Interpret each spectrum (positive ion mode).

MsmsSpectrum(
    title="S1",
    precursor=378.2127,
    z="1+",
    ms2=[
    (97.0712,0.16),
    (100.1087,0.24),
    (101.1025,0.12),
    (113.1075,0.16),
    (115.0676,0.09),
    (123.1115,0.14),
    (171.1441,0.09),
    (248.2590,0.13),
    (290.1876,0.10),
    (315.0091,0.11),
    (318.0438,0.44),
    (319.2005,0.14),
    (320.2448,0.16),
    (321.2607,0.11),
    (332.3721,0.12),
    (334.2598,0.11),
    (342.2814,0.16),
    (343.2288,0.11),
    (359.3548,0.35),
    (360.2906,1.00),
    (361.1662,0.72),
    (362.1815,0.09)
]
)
By mass alone: 113.1075 C6H13N2+. No confident formula. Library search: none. Retention 82.8 min.

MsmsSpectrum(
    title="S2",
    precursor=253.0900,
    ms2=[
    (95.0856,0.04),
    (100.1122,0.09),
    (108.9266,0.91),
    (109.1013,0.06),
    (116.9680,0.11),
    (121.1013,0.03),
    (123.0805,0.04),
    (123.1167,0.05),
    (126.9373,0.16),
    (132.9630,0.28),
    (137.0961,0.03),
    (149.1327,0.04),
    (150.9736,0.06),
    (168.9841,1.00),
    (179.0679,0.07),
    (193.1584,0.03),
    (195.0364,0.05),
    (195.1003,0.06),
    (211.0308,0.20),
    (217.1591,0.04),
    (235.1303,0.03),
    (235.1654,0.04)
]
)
By mass alone: 109.1013 C8H13+. No confident formula. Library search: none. Retention 88.2 min.

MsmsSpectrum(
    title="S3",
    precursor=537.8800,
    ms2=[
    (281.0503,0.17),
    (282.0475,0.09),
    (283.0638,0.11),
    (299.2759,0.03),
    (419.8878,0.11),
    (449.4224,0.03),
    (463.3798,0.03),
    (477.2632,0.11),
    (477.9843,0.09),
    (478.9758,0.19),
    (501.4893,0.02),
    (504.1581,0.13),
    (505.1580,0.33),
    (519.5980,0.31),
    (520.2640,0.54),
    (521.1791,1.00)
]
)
Likely inorganic or metal-containing ion. A better scan would help confirm this. Retention 82.9 min.

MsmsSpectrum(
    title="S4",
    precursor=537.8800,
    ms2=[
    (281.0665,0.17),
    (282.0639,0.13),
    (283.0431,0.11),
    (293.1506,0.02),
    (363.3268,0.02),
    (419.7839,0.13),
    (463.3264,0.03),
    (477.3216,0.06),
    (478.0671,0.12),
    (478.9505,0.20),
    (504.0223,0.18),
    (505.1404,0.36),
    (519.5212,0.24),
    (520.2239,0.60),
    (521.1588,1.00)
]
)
Likely inorganic or metal-containing ion. A better scan would help confirm this. Retention 88.1 min.

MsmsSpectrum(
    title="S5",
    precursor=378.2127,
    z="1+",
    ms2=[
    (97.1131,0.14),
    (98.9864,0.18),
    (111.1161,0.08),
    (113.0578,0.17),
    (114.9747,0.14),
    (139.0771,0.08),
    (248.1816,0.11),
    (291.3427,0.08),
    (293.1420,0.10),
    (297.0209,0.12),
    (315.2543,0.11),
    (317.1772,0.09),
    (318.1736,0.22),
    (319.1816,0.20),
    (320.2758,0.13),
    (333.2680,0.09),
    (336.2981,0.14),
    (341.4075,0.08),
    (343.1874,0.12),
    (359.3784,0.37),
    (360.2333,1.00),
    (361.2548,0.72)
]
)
By mass alone: 111.1161 C8H15+. No confident formula. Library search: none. Retention 86.0 min.

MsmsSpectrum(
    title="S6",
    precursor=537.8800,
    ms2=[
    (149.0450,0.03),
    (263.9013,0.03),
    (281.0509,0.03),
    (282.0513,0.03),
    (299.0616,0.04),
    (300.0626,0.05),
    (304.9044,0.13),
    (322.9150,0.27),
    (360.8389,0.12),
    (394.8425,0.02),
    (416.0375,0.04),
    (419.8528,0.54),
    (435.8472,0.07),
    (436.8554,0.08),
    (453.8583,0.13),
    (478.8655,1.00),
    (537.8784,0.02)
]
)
Likely inorganic or metal-containing ion. Retention 86.0 min.

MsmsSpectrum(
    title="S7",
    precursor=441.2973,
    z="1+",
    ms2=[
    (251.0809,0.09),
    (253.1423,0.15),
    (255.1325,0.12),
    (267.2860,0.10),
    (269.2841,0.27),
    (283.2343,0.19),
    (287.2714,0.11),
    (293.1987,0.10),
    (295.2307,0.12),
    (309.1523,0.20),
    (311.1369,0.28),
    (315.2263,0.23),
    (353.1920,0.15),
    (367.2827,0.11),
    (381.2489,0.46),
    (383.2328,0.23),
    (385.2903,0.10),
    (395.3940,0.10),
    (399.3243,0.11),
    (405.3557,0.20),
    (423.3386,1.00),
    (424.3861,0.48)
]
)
Tentative composition C26H42NaO4+. Another ion of the same compound would help confirm this. Much of the strong signal is not assigned to this ion. Retention 83.8 min.

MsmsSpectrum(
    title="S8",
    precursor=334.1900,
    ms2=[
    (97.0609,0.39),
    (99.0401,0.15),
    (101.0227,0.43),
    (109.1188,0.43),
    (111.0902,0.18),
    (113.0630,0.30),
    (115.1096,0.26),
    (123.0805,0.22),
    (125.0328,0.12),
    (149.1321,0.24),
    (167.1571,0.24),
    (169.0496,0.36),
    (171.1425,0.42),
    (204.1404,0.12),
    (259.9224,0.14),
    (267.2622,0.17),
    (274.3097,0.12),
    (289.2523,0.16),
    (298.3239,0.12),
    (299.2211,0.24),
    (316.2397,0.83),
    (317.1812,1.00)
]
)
By mass alone: 149.1321 C11H17+, 101.0227 C4H5O3+. No confident formula. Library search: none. Retention 81.3 min.

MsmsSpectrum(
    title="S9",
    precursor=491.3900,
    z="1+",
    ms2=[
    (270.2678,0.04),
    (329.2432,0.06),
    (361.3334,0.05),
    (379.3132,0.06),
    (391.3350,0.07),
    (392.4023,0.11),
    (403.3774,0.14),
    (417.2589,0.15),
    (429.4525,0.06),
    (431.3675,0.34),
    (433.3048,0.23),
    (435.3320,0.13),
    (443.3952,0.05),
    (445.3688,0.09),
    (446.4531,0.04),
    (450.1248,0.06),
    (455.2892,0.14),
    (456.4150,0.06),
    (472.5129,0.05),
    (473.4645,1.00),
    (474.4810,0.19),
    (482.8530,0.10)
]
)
Tentative composition C30H52NO4+. The selected precursor is its M+1 isotope peak. Retention 84.4 min.

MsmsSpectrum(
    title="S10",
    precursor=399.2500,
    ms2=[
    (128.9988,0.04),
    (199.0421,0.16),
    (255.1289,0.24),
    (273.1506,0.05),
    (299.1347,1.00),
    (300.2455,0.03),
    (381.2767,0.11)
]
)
Ion formula C18H40O7P+; adduct and structure open. A better scan would help confirm this. Much of the strong signal is not assigned to this ion. Retention 81.9 min.

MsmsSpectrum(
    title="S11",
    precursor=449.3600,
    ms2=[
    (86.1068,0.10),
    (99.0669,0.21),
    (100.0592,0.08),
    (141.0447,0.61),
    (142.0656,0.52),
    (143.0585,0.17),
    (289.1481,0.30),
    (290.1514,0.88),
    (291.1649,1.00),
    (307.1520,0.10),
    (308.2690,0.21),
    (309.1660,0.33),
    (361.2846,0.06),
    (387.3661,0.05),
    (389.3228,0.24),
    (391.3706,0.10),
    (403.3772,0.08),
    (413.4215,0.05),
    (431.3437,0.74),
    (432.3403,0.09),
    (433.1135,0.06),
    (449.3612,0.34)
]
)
By mass alone: 142.0656 C10H8N+, 141.0447 C9H5N2+. No confident formula. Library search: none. Retention 85.1 min.

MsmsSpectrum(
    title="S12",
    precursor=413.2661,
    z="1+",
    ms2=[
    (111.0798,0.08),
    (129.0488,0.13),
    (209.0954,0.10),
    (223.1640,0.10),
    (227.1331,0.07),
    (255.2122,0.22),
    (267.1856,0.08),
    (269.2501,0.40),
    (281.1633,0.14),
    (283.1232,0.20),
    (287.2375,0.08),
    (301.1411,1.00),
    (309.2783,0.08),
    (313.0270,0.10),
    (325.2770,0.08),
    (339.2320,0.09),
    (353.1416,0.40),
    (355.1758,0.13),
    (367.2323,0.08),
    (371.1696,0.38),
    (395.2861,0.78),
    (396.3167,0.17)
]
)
Tentative composition C24H38NaO4+. Retention 83.7 min.

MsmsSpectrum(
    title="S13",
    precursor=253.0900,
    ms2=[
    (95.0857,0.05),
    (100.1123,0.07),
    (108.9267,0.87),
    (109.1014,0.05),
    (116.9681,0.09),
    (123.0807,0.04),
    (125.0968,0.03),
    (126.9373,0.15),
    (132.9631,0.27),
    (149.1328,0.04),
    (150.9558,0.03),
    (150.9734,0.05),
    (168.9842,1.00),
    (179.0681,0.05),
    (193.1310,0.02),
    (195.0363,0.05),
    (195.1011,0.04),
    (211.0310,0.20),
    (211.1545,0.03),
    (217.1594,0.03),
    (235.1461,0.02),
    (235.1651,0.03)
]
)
By mass alone: 109.1014 C8H13+. No confident formula. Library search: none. Retention 89.2 min.

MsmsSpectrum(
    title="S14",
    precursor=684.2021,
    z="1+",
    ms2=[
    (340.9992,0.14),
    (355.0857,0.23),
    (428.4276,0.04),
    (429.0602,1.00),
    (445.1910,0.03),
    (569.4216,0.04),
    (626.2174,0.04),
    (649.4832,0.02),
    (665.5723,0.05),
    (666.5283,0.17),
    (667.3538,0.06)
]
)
Likely siloxane background ion. A better scan would help confirm this. Retention 85.0 min.

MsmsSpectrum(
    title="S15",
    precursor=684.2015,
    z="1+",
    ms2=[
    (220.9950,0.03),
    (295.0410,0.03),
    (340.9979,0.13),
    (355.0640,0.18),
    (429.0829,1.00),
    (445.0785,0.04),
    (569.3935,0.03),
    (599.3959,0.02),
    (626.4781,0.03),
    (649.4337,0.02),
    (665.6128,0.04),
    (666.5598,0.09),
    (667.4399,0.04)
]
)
Likely siloxane background ion. A better scan would help confirm this. Retention 87.1 min.

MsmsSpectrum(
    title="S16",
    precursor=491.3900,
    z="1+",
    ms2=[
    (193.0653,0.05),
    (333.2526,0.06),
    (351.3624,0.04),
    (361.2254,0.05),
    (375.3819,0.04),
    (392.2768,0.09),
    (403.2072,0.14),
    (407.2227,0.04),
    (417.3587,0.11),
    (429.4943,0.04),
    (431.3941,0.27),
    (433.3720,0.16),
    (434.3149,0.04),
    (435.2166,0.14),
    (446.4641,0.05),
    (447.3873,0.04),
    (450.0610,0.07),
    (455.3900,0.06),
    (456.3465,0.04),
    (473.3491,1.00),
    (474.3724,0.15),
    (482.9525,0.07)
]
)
Tentative composition C30H52NO4+. The selected precursor is its M+1 isotope peak. Retention 82.4 min.

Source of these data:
Species: Mus musculus
MS platform: LTQ Orbitrap Velos
Time: 4 days
Method: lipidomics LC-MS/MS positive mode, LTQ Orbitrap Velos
Material: lung
Project: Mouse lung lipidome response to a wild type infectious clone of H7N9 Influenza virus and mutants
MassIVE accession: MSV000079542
